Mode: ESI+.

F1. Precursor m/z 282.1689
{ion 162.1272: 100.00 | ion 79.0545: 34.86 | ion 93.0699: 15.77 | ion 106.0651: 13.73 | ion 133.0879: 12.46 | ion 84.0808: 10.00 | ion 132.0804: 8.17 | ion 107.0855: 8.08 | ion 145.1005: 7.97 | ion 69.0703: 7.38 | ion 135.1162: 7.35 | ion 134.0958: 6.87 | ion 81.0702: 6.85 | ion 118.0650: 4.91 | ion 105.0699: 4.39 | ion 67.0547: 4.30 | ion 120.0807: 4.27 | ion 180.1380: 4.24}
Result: C15H24NO4+; most likely C15H23NO4 as [M+H]+. No structure assigned. Class: Carboxylic acids and derivatives. RT 2.8 min.
Peak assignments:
67.0547 C5H7+
69.0703 C5H9+
79.0545 C6H7+
81.0702 C6H9+
84.0808 C5H10N+
93.0699 C7H9+
105.0699 C8H9+
106.0651 C7H8N+
107.0855 C8H11+
118.0650 C8H8N+
120.0807 C8H10N+
132.0804 C9H10N+
134.0958 C9H12N+
135.1162 C10H15+
145.1005 C11H13+
162.1272 C11H16N+
180.1380 C11H18NO+

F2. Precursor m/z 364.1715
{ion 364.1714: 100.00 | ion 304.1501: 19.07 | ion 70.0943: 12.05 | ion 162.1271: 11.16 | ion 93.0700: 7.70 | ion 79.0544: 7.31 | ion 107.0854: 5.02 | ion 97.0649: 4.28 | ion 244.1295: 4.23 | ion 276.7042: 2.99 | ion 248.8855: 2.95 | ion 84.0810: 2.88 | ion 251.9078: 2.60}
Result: Ion formula probably C17H27NNaO6+. This ion alone may not settle the call. RT 2.8 min.
Peak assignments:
79.0544 C6H7+
84.0810 C5H10N+
93.0700 C7H9+
97.0649 C6H9O+
107.0854 C8H11+
162.1271 C11H16N+
244.1295 C13H19NNaO2+
364.1714 precursor

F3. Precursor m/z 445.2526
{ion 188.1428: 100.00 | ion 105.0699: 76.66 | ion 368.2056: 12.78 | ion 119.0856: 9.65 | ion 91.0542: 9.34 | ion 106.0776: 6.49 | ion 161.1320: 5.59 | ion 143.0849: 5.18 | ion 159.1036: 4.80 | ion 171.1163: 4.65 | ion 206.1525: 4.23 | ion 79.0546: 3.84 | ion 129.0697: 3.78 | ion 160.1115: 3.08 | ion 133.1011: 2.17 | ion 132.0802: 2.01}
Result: Fragments with one fitting formula: 161.1320 C12H17+, 143.0849 C11H11+, 119.0856 C9H11+, 105.0699 C8H9+, 91.0542 C7H7+. Tentative formulas, best first: C21H37N2O8+ 0.41. RT 2.8 min.

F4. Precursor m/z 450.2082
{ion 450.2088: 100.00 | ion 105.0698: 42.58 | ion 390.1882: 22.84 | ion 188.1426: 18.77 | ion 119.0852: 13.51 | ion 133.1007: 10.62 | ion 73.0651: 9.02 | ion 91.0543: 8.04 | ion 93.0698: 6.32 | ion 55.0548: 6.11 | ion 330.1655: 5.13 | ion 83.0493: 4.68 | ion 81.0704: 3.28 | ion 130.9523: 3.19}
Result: Precursor loses C2H4O2 to 390.1882. Fragments with one fitting formula: 133.1007 C10H13+, 119.0852 C9H11+, 105.0698 C8H9+, 93.0698 C7H9+, 91.0543 C7H7+, 83.0493 C5H7O+, 81.0704 C6H9+, 73.0651 C4H9O+, 55.0548 C4H7+. Tentative formulas, best first: C21H33NNaO8+ 0.26. RT 2.8 min.

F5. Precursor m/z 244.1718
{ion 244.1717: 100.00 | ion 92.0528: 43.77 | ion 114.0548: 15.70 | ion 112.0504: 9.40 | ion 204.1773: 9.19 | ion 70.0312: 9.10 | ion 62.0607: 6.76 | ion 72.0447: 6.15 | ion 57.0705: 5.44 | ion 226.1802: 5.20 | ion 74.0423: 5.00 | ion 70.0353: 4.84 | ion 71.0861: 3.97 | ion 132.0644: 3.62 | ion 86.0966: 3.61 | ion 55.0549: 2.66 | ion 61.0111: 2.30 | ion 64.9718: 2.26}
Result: Fragments with one fitting formula: 86.0966 C5H12N+, 72.0447 C3H6NO+, 71.0861 C5H11+, 62.0607 C2H8NO+, 57.0705 C4H9+, 55.0549 C4H7+. RT 2.8 min.

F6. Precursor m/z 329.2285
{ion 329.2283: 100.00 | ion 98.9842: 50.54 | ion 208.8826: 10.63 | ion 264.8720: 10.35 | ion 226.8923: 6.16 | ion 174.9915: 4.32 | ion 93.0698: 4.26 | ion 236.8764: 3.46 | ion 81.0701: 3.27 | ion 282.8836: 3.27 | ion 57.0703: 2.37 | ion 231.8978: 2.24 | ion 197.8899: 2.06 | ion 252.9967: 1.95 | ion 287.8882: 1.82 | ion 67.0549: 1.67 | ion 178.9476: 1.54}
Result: The ion is C16H34NaO5+. This ion alone may not settle the call. RT 2.8 min.

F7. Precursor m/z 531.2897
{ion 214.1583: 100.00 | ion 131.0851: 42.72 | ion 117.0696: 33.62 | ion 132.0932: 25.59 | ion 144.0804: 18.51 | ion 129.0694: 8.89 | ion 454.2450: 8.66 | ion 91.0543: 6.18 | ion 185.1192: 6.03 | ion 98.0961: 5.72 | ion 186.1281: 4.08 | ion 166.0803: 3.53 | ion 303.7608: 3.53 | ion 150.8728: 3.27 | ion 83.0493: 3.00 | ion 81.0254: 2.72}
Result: Fragments with one fitting formula: 144.0804 C10H10N+, 131.0851 C10H11+, 129.0694 C10H9+, 117.0696 C9H9+, 98.0961 C6H12N+, 91.0543 C7H7+. Tentative formulas, best first: C25H43N2O10+ 0.41. RT 2.8 min.

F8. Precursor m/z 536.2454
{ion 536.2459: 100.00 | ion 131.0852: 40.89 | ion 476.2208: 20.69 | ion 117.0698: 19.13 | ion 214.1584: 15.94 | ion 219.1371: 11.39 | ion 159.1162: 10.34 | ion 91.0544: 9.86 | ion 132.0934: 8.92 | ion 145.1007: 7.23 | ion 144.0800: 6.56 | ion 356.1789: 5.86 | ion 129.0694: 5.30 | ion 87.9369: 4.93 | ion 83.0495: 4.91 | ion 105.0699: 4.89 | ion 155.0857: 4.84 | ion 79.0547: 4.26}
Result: Fragments with one fitting formula: 159.1162 C12H15+, 155.0857 C12H11+, 145.1007 C11H13+, 144.0800 C10H10N+, 131.0852 C10H11+, 129.0694 C10H9+, 117.0698 C9H9+, 105.0699 C8H9+, 91.0544 C7H7+, 83.0495 C5H7O+, 79.0547 C6H7+. RT 2.8 min.

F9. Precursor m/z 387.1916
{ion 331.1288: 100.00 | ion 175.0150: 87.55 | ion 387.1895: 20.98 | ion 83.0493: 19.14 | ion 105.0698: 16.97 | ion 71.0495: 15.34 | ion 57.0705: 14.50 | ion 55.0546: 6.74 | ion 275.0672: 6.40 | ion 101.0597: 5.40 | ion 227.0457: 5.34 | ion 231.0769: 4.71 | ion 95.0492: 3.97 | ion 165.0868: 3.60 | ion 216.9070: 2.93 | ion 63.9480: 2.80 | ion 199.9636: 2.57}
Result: Ion formula probably C21H27N2O5+. RT 2.8 min.
Peak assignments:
55.0546 C4H7+
57.0705 C4H9+
71.0495 C4H7O+
83.0493 C5H7O+
101.0597 C5H9O2+
105.0698 C8H9+
227.0457 C12H7N2O3+
231.0769 C12H11N2O3+
275.0672 C13H11N2O5+
331.1288 C17H19N2O5+
387.1895 precursor

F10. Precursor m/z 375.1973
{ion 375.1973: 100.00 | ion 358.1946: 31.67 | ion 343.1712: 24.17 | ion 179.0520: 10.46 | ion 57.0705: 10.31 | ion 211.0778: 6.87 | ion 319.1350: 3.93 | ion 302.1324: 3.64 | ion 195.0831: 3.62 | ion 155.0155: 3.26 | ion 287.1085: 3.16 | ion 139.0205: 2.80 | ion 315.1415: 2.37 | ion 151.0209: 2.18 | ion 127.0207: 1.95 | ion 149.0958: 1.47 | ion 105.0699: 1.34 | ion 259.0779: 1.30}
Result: Probably not a sample metabolite as such: iron adduct ion, FeC18H38NOCl+. RT 2.9 min.

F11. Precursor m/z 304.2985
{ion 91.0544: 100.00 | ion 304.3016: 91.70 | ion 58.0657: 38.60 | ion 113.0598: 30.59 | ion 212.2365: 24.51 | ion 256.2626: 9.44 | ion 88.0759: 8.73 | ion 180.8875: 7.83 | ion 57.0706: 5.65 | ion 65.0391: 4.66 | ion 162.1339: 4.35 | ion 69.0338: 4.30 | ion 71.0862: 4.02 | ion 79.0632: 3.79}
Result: Fragments with one fitting formula: 91.0544 C7H7+, 88.0759 C4H10NO+, 58.0657 C3H8N+, 57.0706 C4H9+. RT 2.9 min.

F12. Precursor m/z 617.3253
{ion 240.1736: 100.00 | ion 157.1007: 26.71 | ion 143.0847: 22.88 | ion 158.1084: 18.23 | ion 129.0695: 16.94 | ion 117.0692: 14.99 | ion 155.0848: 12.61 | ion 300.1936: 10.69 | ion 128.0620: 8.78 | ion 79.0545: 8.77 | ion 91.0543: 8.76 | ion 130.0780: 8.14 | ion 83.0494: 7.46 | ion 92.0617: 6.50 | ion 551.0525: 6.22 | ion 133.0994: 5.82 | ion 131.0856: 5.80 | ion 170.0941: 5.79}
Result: Fragments with one fitting formula: 157.1007 C12H13+, 155.0848 C12H11+, 143.0847 C11H11+, 131.0856 C10H11+, 129.0695 C10H9+, 117.0692 C9H9+, 91.0543 C7H7+, 83.0494 C5H7O+, 79.0545 C6H7+. Tentative formulas, best first: C29H49N2O12+ 0.21. RT 2.9 min.

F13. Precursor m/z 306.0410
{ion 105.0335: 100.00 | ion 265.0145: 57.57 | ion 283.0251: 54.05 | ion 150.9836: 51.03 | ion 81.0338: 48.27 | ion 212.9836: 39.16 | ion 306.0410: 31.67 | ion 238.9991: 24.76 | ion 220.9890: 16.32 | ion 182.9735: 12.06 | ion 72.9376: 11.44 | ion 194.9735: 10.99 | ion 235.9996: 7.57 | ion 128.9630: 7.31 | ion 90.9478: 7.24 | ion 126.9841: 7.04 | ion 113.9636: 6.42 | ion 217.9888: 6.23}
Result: Probably not a sample metabolite as such: iron adduct ion, FeC13H16NO4+. RT 2.9 min.

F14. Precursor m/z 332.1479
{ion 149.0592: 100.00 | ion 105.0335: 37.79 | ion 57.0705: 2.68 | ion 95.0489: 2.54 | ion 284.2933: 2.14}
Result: Likely Diethylene glycol dibenzoate, O=C(OCCOCCOC(=O)c1ccccc1)c1ccccc1 (C18H18O5, [M+NH4]+). Class: Benzene and substituted derivatives. RT 2.9 min.
Structure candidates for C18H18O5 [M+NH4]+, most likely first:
Diethylene glycol dibenzoate, O=C(OCCOCCOC(=O)c1ccccc1)c1ccccc1, p=81%
1-(1-benzoyloxyethoxy)ethyl benzoate, CC(OC(=O)c1ccccc1)OC(C)OC(=O)c1ccccc1, p=4%
other, p=15%
Peak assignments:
105.0335 C7H5O+ benzoyl
149.0592 C9H9O2+ (*CCOC(=O)c1ccccc1)

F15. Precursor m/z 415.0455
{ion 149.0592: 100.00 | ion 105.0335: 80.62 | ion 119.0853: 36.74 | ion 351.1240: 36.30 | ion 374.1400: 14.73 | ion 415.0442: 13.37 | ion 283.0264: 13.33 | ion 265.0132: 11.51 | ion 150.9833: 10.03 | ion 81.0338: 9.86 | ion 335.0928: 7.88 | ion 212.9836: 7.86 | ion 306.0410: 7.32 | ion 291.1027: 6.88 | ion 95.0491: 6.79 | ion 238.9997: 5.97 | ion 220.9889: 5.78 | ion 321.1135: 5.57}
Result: Fragments with one fitting formula: 119.0853 C9H11+, 95.0491 C6H7O+, 81.0338 C5H5O+. RT 2.9 min.

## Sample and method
MS platform: Q Exactive Plus
Preparation in this study: Standard at 10 uM in 100% LC-MS-grade methanol, run on a C8 column, Q Exactive Plus.
Study design: A single octadecenamide standard was run for annotating compounds in a related mouse microbiome and diet dataset. There is no experimental comparison.
Material: octadecenamide
Dose: 10 uM
Method: C8 column, Q Exactive Plus
Extract: 100% LC-MS-grade methanol
Run type: standard
Dataset: Wildling Project Octadecenamide Standard
Tags: Microbiome, Diet
